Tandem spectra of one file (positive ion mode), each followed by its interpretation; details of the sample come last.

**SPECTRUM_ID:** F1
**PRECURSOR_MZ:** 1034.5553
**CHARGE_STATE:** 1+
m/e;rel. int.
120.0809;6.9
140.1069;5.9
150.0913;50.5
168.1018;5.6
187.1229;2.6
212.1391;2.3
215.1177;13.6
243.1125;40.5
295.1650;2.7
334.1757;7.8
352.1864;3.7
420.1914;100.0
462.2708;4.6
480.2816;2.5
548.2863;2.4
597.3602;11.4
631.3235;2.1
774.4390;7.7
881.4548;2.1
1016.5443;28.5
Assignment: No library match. No confident formula. Mass differences fit H2O to 1016.5443. Low-mass fragments fit 150.0913 C9H12NO+, 140.1069 C8H14NO+, 120.0809 C8H10N+. Retention time: 8.5 min.

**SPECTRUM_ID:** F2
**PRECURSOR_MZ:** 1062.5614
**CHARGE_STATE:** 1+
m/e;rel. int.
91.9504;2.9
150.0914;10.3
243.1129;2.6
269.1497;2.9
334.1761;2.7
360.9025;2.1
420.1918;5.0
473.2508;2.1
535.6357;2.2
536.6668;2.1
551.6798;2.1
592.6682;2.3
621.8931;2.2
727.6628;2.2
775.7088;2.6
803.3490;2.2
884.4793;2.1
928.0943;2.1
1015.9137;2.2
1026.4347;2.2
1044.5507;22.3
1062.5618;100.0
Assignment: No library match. No confident formula. Mass differences fit H2O to 1044.5507. Low-mass fragments fit 150.0914 C9H12NO+. Retention time: 8.8 min.

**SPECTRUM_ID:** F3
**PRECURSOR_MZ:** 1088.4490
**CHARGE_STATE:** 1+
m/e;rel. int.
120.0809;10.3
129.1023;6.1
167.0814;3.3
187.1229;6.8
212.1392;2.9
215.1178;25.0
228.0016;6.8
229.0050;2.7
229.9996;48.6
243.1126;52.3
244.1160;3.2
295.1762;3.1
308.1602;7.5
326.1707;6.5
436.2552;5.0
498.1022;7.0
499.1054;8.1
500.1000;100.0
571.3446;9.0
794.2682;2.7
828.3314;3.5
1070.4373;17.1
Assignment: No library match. No confident formula. Mass differences fit H2O to 1070.4373. Low-mass fragments fit 129.1023 C6H13N2O+, 120.0809 C8H10N+. Retention time: 8.8 min.

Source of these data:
Organism: Cyanobacteria
Instrument: Q Exactive
Preparation in this study: Crude extract, SPE fractions and purified compound analysed by UHR-MS/MS on a Q Exactive at 140k resolution.
Sample metadata: method: Q Exactive, 140k resolution
Project: MS/MS screening of Rivulariapeptolide Extracts
Repository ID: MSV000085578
